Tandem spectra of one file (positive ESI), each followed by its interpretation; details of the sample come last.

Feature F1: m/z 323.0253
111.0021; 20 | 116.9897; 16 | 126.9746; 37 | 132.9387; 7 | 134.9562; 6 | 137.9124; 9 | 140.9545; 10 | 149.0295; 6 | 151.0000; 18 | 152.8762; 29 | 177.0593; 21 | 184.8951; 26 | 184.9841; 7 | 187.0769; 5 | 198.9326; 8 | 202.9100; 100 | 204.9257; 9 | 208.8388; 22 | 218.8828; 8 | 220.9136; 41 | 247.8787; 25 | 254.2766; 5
Likely inorganic or metal-containing ion. Confidence 0.65. RT = 11.1 min

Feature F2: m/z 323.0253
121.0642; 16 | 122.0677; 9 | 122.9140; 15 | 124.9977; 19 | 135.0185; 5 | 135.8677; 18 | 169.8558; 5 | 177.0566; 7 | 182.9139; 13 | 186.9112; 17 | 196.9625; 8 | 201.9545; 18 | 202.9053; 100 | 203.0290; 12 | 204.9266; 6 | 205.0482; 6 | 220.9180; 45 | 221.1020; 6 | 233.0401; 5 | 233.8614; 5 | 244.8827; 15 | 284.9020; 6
Likely inorganic or metal-containing ion. Confidence 0.65. RT = 11.2 min

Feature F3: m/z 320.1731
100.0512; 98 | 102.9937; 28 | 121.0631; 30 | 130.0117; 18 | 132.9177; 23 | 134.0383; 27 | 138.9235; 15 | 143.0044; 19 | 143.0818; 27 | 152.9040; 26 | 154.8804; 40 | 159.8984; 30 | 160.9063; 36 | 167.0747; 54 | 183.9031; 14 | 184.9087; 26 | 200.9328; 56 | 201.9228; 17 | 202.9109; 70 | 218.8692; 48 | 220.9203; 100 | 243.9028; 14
Low-mass fragments fit 143.0818 C6H11N2O2+, 100.0512 C3H6N3O+. Formula: undetermined. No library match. RT = 11.2 min

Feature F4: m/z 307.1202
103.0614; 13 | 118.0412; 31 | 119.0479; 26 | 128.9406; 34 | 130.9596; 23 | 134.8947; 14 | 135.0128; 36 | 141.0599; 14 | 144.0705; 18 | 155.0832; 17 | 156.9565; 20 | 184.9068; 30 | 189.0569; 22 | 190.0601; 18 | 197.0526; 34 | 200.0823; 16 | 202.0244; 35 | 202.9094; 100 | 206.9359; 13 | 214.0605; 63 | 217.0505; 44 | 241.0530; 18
Formula: undetermined. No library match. RT = 11.3 min

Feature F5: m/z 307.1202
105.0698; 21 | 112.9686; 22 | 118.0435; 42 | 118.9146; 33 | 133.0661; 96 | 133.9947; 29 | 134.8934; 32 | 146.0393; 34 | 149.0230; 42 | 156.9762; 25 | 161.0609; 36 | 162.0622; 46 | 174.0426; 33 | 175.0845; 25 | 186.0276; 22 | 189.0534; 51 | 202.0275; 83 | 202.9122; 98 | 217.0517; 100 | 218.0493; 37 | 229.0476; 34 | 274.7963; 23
Mass differences fit C6H10O4 to 161.0609. Low-mass fragments fit 105.0698 C8H9+. Formula: undetermined. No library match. RT = 11.6 min

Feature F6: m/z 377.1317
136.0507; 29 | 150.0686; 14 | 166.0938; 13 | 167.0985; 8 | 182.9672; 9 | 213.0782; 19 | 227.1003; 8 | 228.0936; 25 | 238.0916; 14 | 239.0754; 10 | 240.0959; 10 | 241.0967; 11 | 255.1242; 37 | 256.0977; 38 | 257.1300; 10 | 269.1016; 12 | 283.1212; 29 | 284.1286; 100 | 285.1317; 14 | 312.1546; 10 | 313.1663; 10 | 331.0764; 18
Low-mass fragments fit 136.0507 C6H6N3O+. Formula: undetermined. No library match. RT = 11.8 min

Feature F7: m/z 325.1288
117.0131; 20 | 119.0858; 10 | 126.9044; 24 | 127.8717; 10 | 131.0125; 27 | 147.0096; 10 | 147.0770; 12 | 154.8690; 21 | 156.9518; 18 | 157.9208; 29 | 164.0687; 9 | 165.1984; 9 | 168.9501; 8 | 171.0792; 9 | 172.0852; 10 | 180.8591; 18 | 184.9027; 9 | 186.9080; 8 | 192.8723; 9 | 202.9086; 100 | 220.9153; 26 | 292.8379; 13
Low-mass fragments fit 147.0770 C5H11N2O3+, 119.0858 C9H11+. Formula: undetermined. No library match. RT = 12.0 min

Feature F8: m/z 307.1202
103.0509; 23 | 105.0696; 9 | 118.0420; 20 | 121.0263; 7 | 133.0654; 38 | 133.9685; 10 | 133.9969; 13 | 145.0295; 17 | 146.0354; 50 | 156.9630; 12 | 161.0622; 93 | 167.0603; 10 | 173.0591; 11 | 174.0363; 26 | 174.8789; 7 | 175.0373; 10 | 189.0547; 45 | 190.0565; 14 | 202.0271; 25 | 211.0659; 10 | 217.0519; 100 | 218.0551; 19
Mass differences fit C6H10O4 to 161.0622. Low-mass fragments fit 103.0509 C3H7N2O2+. Formula: undetermined. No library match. RT = 12.1 min

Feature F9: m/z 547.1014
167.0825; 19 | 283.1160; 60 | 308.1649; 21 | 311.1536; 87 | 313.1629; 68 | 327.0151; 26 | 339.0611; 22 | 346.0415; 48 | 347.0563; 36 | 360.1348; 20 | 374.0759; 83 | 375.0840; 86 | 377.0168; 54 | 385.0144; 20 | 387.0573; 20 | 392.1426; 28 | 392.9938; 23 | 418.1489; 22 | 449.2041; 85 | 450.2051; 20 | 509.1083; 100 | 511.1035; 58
Low-mass fragments fit 167.0825 C8H11N2O2+. Formula: undetermined. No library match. RT = 12.3 min

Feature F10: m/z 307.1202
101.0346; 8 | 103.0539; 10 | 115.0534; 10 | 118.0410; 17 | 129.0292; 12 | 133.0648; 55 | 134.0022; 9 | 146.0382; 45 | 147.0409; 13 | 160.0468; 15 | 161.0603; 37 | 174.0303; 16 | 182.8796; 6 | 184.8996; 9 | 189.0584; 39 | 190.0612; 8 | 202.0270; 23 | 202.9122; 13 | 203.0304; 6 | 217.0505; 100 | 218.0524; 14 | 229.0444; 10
Mass differences fit C6H10O4 to 161.0603. Low-mass fragments fit 101.0346 C3H5N2O2+. Formula: undetermined. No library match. RT = 12.5 min

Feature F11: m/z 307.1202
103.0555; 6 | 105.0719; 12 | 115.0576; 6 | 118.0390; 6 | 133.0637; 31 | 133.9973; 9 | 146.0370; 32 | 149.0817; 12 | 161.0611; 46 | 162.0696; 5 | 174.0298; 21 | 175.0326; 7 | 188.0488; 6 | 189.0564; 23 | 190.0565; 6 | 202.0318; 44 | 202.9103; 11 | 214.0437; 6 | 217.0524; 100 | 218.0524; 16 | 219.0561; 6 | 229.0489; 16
Mass differences fit C6H10O4 to 161.0611. Low-mass fragments fit 149.0817 C6H13O4+. Formula: undetermined. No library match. RT = 12.6 min

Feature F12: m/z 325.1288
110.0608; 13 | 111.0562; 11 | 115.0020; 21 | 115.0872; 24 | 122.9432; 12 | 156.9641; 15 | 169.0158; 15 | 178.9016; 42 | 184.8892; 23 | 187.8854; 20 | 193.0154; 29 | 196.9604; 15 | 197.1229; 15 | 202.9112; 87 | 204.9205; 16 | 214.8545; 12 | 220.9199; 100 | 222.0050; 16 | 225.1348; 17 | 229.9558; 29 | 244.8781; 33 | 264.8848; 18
Low-mass fragments fit 115.0872 C5H11N2O+, 111.0562 C5H7N2O+, 110.0608 C6H8NO+. Formula: undetermined. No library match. RT = 12.6 min

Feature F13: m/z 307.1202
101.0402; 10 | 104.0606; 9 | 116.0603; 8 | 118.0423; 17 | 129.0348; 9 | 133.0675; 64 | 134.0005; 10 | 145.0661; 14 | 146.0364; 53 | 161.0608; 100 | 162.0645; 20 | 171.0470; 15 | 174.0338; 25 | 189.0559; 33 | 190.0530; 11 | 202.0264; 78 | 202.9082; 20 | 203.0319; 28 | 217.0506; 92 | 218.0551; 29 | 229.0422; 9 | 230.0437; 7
Mass differences fit C6H10O4 to 161.0608, C6H10O5 to 145.0661. Formula: undetermined. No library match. RT = 12.7 min

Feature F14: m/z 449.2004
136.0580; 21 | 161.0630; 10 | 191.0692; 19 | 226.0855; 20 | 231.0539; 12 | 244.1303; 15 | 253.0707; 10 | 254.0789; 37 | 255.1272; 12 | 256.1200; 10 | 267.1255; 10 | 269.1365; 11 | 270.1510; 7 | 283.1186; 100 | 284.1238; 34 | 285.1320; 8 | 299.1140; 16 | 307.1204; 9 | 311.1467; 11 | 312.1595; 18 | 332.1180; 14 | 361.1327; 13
Mass differences fit C6H12O6 to 269.1365. Formula: undetermined. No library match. RT = 12.7 min

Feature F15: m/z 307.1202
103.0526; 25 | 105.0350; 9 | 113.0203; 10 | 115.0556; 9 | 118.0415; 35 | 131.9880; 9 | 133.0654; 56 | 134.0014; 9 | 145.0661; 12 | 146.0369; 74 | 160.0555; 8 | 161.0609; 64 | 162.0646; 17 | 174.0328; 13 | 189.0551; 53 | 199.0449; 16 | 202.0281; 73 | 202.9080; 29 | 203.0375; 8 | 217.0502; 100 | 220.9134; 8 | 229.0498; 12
Mass differences fit C6H10O4 to 161.0609, C6H10O5 to 145.0661. Formula: undetermined. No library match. RT = 12.9 min

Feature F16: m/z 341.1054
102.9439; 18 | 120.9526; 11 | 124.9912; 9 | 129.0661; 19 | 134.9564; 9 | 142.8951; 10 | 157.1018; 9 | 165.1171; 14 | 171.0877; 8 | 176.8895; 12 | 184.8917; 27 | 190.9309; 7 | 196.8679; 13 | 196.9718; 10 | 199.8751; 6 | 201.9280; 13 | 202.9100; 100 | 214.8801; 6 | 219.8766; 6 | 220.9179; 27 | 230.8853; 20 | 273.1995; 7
Low-mass fragments fit 157.1018 C12H13+, 129.0661 C5H9N2O2+. Formula: undetermined. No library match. RT = 13.0 min

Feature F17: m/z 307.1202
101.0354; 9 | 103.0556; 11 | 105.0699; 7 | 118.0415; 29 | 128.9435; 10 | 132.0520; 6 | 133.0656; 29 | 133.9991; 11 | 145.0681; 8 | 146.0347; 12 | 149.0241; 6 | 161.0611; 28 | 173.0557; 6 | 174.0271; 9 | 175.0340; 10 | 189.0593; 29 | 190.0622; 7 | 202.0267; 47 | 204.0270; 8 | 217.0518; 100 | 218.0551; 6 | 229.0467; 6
Mass differences fit C6H10O4 to 161.0611. Low-mass fragments fit 105.0699 C8H9+, 101.0354 C3H5N2O2+. Formula: undetermined. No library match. RT = 13.4 min

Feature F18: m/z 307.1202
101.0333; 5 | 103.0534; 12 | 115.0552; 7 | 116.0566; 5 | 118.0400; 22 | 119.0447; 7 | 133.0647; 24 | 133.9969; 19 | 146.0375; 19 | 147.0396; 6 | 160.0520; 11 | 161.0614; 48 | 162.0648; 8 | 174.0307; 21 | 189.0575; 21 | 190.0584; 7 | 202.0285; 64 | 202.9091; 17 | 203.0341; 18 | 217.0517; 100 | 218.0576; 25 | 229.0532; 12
Mass differences fit C6H10O4 to 161.0614. Low-mass fragments fit 118.0400 C6H4N3+. Formula: undetermined. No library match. RT = 13.5 min

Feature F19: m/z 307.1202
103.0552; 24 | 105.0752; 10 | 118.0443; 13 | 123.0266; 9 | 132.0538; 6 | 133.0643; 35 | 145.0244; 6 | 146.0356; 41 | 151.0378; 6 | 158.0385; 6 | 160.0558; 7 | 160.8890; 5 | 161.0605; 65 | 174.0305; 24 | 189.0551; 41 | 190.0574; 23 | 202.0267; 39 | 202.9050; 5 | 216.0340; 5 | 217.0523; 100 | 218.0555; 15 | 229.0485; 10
Mass differences fit C6H10O4 to 161.0605. Ranked ion formulas (unconfirmed): C17H15N4O2+ (42% of fragment height). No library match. RT = 13.5 min

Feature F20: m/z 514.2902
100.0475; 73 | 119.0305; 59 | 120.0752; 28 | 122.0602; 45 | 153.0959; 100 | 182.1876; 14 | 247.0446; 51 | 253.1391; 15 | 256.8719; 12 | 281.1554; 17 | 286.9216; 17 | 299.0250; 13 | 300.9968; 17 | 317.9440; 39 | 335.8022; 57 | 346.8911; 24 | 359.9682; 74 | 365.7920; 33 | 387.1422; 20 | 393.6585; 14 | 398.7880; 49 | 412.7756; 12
Low-mass fragments fit 122.0602 C7H8NO+. Formula: undetermined. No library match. RT = 13.6 min

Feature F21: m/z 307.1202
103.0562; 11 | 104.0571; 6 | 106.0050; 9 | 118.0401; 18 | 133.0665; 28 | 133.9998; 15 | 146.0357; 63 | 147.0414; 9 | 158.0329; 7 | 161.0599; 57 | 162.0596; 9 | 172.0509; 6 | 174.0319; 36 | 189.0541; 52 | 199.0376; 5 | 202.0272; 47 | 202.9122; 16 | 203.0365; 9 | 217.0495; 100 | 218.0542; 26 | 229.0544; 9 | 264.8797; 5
Low-mass fragments fit 172.0509 C9H6N3O+, 118.0401 C6H4N3+. Formula: undetermined. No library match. RT = 13.6 min

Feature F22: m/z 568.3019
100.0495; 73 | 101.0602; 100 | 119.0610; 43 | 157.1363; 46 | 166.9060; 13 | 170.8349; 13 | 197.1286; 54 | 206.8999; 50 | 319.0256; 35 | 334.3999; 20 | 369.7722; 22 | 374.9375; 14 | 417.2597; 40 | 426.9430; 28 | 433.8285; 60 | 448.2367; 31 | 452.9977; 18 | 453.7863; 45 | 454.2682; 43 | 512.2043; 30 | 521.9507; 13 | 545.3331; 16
Low-mass fragments fit 119.0610 C7H7N2+, 101.0602 C5H9O2+. Formula: undetermined. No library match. RT = 13.8 min

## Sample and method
Listed for the study as a whole: Human, Rat, Mouse, Monkey
MS platform: 6530 QTOF/MS
Time: 4 h
Material: liver microsomes
Project: sildenafil citrate in vitro metabolism data at human, rat, mouse, monkey, dog microsome
MassIVE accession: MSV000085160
